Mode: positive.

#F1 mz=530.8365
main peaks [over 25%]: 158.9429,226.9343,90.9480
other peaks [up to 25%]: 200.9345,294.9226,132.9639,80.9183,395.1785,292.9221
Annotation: Likely inorganic or metal-containing ion. Estimated probability 0.80. Retention 10.0 min.

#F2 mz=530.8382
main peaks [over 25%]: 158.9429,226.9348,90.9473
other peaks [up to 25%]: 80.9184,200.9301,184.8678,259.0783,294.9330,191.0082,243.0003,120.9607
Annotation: Likely inorganic or metal-containing ion. Estimated probability 0.80. Retention 9.8 min.

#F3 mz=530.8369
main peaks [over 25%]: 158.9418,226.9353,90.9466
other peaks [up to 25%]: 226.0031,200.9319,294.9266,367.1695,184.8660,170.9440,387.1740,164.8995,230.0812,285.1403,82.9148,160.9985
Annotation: Likely inorganic or metal-containing ion. Estimated probability 0.80. Retention 9.7 min.

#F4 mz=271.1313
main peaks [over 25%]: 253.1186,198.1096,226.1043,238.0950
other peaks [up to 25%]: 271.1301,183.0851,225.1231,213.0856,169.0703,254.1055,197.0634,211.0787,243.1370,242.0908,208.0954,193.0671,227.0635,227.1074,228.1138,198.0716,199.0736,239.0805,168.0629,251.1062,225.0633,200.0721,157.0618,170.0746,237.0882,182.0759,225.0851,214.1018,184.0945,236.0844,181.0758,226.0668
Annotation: Precursor loses H2O to 253.1186, CH2O2 to 225.1231. No confident formula. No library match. Retention 0.3 min.

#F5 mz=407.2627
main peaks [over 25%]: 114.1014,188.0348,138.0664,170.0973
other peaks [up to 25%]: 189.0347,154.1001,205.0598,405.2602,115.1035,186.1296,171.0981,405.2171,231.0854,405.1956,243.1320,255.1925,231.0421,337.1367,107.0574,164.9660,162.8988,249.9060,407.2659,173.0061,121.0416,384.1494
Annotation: No confident formula. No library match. Retention 3.7 min.

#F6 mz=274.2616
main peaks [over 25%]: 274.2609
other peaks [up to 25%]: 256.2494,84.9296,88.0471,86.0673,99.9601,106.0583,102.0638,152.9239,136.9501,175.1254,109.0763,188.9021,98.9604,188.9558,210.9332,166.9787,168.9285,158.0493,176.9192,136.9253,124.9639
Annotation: Precursor loses H2O to 256.2494. No confident formula. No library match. Retention 3.6 min.

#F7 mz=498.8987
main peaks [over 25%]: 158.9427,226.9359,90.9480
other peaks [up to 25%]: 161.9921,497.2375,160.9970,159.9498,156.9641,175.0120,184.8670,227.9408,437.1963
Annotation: Likely inorganic or metal-containing ion. Estimated probability 0.80. Retention 9.8 min.

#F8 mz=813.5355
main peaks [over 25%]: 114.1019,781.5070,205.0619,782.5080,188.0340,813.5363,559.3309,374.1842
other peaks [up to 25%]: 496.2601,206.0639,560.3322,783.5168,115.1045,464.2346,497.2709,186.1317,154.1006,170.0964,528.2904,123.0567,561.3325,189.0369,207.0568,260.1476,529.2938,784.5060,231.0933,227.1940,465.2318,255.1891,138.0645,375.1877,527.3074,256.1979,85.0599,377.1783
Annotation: Precursor loses CH2O to 783.5168. No confident formula. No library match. Retention 3.6 min.

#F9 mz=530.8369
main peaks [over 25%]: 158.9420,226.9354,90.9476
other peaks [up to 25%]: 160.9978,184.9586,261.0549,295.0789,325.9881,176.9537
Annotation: Likely inorganic or metal-containing ion. Estimated probability 0.80. Retention 10.0 min.

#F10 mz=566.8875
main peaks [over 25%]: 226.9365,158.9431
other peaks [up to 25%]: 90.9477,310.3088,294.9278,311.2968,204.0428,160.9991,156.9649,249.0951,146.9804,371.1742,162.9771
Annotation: Likely inorganic or metal-containing ion. Estimated probability 0.80. Retention 10.0 min.

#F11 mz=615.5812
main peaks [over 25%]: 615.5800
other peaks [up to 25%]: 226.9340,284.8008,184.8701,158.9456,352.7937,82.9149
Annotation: Likely inorganic or metal-containing ion. A better scan would help confirm this. Estimated probability 0.78. Retention 9.2 min.

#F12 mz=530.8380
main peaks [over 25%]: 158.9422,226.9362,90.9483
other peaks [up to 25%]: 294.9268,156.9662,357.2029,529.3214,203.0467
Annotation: Likely inorganic or metal-containing ion. Estimated probability 0.80. Retention 9.8 min.

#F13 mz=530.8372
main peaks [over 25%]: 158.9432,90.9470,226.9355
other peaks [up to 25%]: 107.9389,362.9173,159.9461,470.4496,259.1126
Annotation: Likely inorganic or metal-containing ion. Estimated probability 0.80. Retention 9.7 min.

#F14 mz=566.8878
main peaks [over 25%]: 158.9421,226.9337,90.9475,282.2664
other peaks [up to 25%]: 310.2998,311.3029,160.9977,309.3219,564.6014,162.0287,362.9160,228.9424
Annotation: Likely inorganic or metal-containing ion. Estimated probability 0.80. Retention 10.0 min.

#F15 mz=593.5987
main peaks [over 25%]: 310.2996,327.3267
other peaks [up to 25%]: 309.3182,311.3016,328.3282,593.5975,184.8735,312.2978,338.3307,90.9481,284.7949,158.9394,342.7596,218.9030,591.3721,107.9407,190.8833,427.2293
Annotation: Tentative formulas, best first: C38H77N2O2+ 0.15. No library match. Retention 9.2 min.

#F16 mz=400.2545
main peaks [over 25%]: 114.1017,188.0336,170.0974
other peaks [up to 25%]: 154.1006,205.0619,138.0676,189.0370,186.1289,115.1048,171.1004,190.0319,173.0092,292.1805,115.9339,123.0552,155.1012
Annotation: No confident formula. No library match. Retention 3.5 min.

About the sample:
Source given for the study: Rivulariaceae
Mass spectrometer: maXis
Method: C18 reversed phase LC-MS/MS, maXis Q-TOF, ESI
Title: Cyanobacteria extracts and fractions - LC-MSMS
Tags: Rivulariaceae, Cyanobacteria
